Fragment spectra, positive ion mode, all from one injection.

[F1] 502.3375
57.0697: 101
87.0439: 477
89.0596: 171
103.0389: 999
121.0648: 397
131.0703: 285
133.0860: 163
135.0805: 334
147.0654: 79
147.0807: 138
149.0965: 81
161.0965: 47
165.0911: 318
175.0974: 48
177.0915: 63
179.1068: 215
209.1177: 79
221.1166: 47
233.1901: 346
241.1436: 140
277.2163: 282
Tentatively CC(C)(C)CC(C)(C)c1ccc(OCCOCCOCCOCCOCCOCC(=O)O)cc1 (C26H44O8, [M+NH4]+). RT 18.8 min.
Fragment ions: m/z 277.2163 C18H29O2+; m/z 241.1436 C13H21O4+; m/z 233.1901 C16H25O+; m/z 221.1166 C13H17O3+; m/z 209.1177 C12H17O3+; m/z 179.1068 C11H15O2+; m/z 177.0915 C11H13O2+; m/z 165.0911 C10H13O2+; m/z 161.0965 C11H13O+; m/z 149.0965 C10H13O+; m/z 147.0807 C10H11O+; m/z 147.0654 C6H11O4+; m/z 135.0805 C9H11O+; m/z 133.0860 C6H13O3+; m/z 131.0703 C6H11O3+; m/z 121.0648 C8H9O+; m/z 103.0389 C4H7O3+; m/z 89.0596 C4H9O2+; m/z 87.0439 C4H7O2+; m/z 57.0697 C4H9+
Possible structures for C26H44O8 [M+NH4]+ (probability): CC(C)(C)CC(C)(C)c1ccc(OCCOCCOCCOCCOCCOCC(=O)O)cc1 (0.58); CCCCCCCCc1ccc(OCCOCCOCCOCCOCCOCC(=O)O)cc1 (0.12); CCCCCC(C)(C)c1ccc(OCCOCCOCCOCCOCCOCC(=O)O)cc1 (0.03); not listed (0.27)

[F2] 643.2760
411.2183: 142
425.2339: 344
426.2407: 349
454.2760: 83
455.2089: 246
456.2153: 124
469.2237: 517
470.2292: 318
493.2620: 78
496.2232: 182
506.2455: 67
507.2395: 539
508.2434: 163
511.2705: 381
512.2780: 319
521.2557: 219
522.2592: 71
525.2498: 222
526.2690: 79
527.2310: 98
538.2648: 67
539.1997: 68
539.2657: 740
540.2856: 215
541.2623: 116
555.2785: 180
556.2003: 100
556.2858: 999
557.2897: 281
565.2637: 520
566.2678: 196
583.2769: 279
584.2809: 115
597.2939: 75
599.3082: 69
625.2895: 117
C35H39N4O8+; most likely C35H38N4O8 as [M+H]+. No structure assigned. A better scan would help confirm this. RT 19.3 min.
Fragment ions: m/z 540.2856 C33H38N3O4+; m/z 539.2657 C32H35N4O4+; m/z 526.2690 C32H36N3O4+; m/z 507.2395 C31H31N4O3+; m/z 496.2232 C30H30N3O4+; m/z 470.2292 C25H32N3O6+; m/z 469.2237 C28H29N4O3+; m/z 425.2339 C27H29N4O+; m/z 411.2183 C26H27N4O+

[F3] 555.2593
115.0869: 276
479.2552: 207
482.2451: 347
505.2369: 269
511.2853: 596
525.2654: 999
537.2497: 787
Mass differences fit H2O to 537.2497. Low-mass fragments fit 115.0869 C5H11N2O+. Formula: undetermined. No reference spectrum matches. RT 19.3 min.

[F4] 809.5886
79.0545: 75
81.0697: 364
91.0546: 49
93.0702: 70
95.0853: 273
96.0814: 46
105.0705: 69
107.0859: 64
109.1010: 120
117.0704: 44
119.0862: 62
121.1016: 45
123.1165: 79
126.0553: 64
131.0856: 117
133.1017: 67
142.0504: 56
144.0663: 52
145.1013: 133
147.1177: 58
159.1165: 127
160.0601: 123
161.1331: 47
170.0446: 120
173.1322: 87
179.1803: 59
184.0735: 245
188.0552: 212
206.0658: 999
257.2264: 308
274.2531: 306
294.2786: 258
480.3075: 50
Low-mass fragments fit 173.1322 C13H17+, 170.0446 C7H8NO4+, 160.0601 C6H10NO4+, 159.1165 C12H15+, 145.1013 C11H13+, 133.1017 C10H13+, 131.0856 C10H11+, 126.0553 C6H8NO2+, 123.1165 C9H15+, 109.1010 C8H13+, 107.0859 C8H11+, 95.0853 C7H11+, 93.0702 C7H9+, 81.0697 C6H9+, 79.0545 C6H7+. Formula: undetermined. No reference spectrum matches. RT 19.3 min.

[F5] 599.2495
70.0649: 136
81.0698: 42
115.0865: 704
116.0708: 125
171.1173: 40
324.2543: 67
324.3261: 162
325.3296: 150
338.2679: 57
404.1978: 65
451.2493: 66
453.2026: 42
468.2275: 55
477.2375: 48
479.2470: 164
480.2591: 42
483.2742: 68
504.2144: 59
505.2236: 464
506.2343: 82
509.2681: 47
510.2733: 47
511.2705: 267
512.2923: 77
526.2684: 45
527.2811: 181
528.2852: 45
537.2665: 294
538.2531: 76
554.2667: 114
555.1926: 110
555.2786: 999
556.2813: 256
Composition C33H35N4O7+; not identified further. A better scan would help confirm this. RT 19.3 min.

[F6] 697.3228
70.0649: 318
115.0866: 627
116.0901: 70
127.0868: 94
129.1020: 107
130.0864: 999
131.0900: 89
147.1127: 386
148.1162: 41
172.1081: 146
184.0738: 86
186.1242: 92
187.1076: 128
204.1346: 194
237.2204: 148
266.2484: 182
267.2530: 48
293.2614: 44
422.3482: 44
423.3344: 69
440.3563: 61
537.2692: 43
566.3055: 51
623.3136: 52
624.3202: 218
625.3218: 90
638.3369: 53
Low-mass fragments fit 172.1081 C7H14N3O2+, 147.1127 C6H15N2O2+, 130.0864 C6H12NO2+, 129.1020 C6H13N2O+, 127.0868 C6H11N2O+, 115.0866 C5H11N2O+, 70.0649 C4H8N+. Often a marker: 70.0649 (proline immonium); isomers are possible. Formula: undetermined. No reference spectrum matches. RT 19.5 min.

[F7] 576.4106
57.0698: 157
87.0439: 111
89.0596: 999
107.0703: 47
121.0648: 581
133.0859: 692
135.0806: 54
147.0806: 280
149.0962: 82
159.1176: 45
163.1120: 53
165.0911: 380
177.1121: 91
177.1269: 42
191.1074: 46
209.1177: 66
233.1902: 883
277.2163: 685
Tentatively Anapoe-X-114, CC(C)(C)CC(C)(C)c1ccc(OCCOCCOCCOCCOCCOCCOCCOCCO)cc1 (C30H54O9, [M+NH4]+). RT 18.8 min.
Fragment ions: m/z 277.2163 C18H29O2+; m/z 233.1902 C16H25O+; m/z 209.1177 C12H17O3+; m/z 191.1074 C12H15O2+; m/z 177.1269 C12H17O+; m/z 177.1121 C8H17O4+; m/z 165.0911 C10H13O2+; m/z 163.1120 C11H15O+; m/z 159.1176 C12H15+; m/z 149.0962 C10H13O+; m/z 147.0806 C10H11O+; m/z 135.0806 C9H11O+; m/z 133.0859 C6H13O3+; m/z 121.0648 C8H9O+; m/z 107.0703 C4H11O3+; m/z 89.0596 C4H9O2+; m/z 87.0439 C4H7O2+; m/z 57.0698 C4H9+
Possible structures for C30H54O9 [M+NH4]+ (probability): Anapoe-X-114, CC(C)(C)CC(C)(C)c1ccc(OCCOCCOCCOCCOCCOCCOCCOCCO)cc1 (0.52); CCCCCCCCc1ccc(OCCOCCOCCOCCOCCOCCOCCOCCO)cc1 (0.11); not listed (0.37)

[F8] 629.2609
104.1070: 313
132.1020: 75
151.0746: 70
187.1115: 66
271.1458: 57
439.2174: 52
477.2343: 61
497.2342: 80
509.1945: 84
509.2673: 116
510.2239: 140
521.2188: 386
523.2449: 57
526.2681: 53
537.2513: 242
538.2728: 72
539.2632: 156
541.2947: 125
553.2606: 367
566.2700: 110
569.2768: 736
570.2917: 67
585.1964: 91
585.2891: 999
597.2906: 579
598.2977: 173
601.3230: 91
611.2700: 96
Low-mass fragments fit 132.1020 C6H14NO2+, 104.1070 C5H14NO+. Often a marker: 104.1070 (choline); isomers are possible. Formula: undetermined. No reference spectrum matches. RT 19.1 min.

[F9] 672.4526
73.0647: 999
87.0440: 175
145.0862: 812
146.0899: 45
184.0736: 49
C32H66NO13+; most likely C32H62O13 as [M+NH4]+. No structure assigned. RT 19.1 min.
Fragment ions: m/z 145.0862 C7H13O3+; m/z 87.0440 C4H7O2+; m/z 73.0647 C4H9O+

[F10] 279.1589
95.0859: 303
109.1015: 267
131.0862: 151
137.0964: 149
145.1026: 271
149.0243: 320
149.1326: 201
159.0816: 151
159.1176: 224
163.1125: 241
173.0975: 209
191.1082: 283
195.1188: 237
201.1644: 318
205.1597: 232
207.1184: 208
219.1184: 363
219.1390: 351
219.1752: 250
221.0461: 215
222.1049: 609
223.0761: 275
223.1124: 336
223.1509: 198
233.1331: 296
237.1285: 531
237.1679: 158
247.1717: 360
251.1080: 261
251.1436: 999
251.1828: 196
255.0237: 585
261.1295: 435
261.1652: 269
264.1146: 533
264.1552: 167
Composition C16H23O4+; not identified further. A better scan would help confirm this. RT 19.3 min.

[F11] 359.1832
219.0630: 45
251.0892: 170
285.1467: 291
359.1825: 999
C19H28NaO5+; most likely C19H28O5 as [M+Na]+. No structure assigned. RT 18.7 min.
Fragment ions: m/z 359.1825 C19H28NaO5+ (precursor); m/z 285.1467 C16H22NaO3+ (loss of C3H6O2); m/z 251.0892 C11H16NaO5+; m/z 219.0630 C10H12NaO4+

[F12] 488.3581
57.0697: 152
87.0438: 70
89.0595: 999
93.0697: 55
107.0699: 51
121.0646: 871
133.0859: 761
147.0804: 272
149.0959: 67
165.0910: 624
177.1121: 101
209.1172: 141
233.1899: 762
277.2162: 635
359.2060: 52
Likely CC(C)(C)CC(C)(C)c1ccc(OCCOCCOCCOCCOCCOCCO)cc1 (C26H46O7, [M+NH4]+). Likely class: Benzene and substituted derivatives. RT 18.8 min.
Fragment ions: m/z 359.2060 C18H31O7+ (piece *c1ccc(OCCOCCOCCOCCOCCOCCO)cc1); m/z 233.1899 C16H25O+ (piece *CCOc1ccc(C(C)(C)CC(C)(C)C)cc1); m/z 209.1172 C12H17O3+; m/z 165.0910 C10H13O2+; m/z 149.0959 C10H13O+; m/z 147.0804 C10H11O+; m/z 121.0646 C8H9O+; m/z 107.0699 C4H11O3+ (piece *OCCOCCO); m/z 93.0697 C7H9+; m/z 87.0438 C4H7O2+; m/z 57.0697 C4H9+ (piece *C(C)(C)C)
Possible structures for C26H46O7 [M+NH4]+ (probability): CC(C)(C)CC(C)(C)c1ccc(OCCOCCOCCOCCOCCOCCO)cc1 (0.76); not listed (0.24)

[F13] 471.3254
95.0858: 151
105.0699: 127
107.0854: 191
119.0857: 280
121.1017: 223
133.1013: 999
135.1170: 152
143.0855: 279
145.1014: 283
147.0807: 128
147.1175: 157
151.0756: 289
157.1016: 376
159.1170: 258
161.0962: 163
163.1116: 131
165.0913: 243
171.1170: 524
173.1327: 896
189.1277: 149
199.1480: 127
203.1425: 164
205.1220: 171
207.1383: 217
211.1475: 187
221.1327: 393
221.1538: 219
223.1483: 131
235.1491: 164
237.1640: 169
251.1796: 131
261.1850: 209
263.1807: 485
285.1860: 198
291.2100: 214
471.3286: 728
Formula candidates: C33H43O2+ (score 0.79, explains 90%). Under C33H43O2+: fragments: 291.2100 C22H27+, 261.1850 C17H25O2+, 251.1796 C19H23+, 237.1640 C18H21+, 223.1483 C17H19+, 221.1538 C14H21O2+, 221.1327 C17H17+, 211.1475 C16H19+, 207.1383 C13H19O2+, 205.1220 C13H17O2+, 203.1425 C14H19O+, 199.1480 C15H19+, 189.1277 C13H17O+, 173.1327 C13H17+, 171.1170 C13H15+, 165.0913 C10H13O2+, 163.1116 C11H15O+, 161.0962 C11H13O+, 159.1170 C12H15+, 157.1016 C12H13+, 151.0756 C9H11O2+, 147.1175 C11H15+, 147.0807 C10H11O+, 145.1014 C11H13+, 143.0855 C11H11+, 135.1170 C10H15+, 133.1013 C10H13+, 121.1017 C9H13+, 119.0857 C9H11+, 107.0854 C8H11+, 105.0699 C8H9+, 95.0858 C7H11+. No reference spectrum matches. RT 19.2 min.

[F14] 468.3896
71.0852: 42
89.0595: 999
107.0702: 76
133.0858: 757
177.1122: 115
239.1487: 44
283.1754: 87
C24H54NO7+; most likely C24H50O7 as [M+NH4]+. No structure assigned. Likely class: Organooxygen compounds. RT 19.2 min.
Fragment ions: m/z 283.1754 C12H27O7+; m/z 239.1487 C10H23O6+; m/z 107.0702 C4H11O3+; m/z 71.0852 C5H11+
Possible structures for C24H50O7 [M+NH4]+ (probability): Hexaethylene glycol monododecyl ether, CCCCCCCCCCCCOCCOCCOCCOCCOCCOCCO (0.38); CCCCCCCCCCC(C)OCCOCCOCCOCCOCCOCCO (in silico) (0.05); not listed (0.57)

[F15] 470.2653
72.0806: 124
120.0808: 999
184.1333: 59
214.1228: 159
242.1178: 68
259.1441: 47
Ion formula probably C26H36N3O5+. RT 19.0 min.
Fragment ions: m/z 259.1441 C15H19N2O2+; m/z 242.1178 C15H16NO2+; m/z 214.1228 C14H16NO+; m/z 184.1333 C10H18NO2+; m/z 120.0808 C8H10N+; m/z 72.0806 C4H10N+

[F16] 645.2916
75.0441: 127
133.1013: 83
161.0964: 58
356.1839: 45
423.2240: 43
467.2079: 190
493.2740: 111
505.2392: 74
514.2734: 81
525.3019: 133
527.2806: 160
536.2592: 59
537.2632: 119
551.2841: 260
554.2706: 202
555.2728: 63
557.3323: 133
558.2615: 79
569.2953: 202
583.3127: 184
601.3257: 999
Low-mass fragments fit 133.1013 C10H13+, 75.0441 C3H7O2+. Formula: undetermined. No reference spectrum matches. RT 19.3 min.

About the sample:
Source given for the study: environmental samples
Mass spectrometer: Q Exactive
Preparation in this study: Solid-phase extraction (PPL) of seawater and microlayer samples, then untargeted LC-MS/MS on a Q Exactive.
Material: total organic matter
Extract: solid-phase extraction (PPL)
Setting: seaspray mesocosm
Data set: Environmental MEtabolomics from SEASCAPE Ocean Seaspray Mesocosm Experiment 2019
